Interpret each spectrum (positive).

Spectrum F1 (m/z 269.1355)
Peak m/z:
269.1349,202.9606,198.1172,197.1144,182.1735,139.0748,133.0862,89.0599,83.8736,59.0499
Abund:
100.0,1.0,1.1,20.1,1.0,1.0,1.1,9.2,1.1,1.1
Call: Low-mass fragments fit 133.0862 C6H13O3+, 89.0599 C4H9O2+, 59.0499 C3H7O+. Possible markers: 89.0599 (polyethylene glycol unit). It comes off at 12.3 min.

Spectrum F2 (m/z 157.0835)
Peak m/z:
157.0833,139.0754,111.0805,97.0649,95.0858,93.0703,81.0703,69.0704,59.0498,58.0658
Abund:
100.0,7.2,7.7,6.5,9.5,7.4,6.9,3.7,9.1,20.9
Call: Low-mass fragments fit 59.0498 C3H7O+. It comes off at 12.3 min.

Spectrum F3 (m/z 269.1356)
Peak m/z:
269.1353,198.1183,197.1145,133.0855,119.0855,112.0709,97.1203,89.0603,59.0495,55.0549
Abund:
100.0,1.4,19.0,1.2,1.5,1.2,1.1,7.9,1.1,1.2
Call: Low-mass fragments fit 119.0855 C9H11+, 89.0603 C4H9O2+, 59.0495 C3H7O+, 55.0549 C4H7+. Possible markers: 89.0603 (polyethylene glycol unit). Ranked ion formulas (unconfirmed): C12H22NaO5+ (78% of fragment height). It comes off at 12.3 min.

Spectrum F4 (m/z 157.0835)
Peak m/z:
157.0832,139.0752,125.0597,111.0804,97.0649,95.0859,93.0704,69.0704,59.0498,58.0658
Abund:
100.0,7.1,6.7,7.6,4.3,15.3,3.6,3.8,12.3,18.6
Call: Tentative composition C6H14NaO3+. This spectrum alone may not be enough to confirm it. It comes off at 12.4 min.

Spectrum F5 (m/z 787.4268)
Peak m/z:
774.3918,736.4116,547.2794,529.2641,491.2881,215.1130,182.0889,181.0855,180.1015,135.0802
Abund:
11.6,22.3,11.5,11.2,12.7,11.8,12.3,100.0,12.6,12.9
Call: Unknown. It comes off at 12.4 min.

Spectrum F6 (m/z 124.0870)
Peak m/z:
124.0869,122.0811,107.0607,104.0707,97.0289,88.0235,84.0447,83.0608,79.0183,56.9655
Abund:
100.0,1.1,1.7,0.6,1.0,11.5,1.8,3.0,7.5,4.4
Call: Neutral losses: NH3 to 107.0607. Low-mass fragments fit 107.0607 C6H7N2+, 83.0608 C4H7N2+. It comes off at 12.4 min.

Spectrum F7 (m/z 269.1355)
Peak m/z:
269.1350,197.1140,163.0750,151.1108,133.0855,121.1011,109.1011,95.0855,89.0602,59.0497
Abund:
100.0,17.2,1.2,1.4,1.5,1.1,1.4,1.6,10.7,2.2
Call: Low-mass fragments fit 109.1011 C8H13+, 95.0855 C7H11+, 89.0602 C4H9O2+, 59.0497 C3H7O+. Possible markers: 89.0602 (polyethylene glycol unit). It comes off at 12.4 min.

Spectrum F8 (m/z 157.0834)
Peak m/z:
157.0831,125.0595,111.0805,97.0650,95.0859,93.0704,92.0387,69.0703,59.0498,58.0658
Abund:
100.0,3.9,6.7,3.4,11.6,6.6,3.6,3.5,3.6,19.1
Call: Low-mass fragments fit 59.0498 C3H7O+. It comes off at 12.4 min.

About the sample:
MS platform: Q Exactive
Preparation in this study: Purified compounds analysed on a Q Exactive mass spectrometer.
Sample: method: Q Exactive; run type: standard
Data set: Theonella swinhoei standards
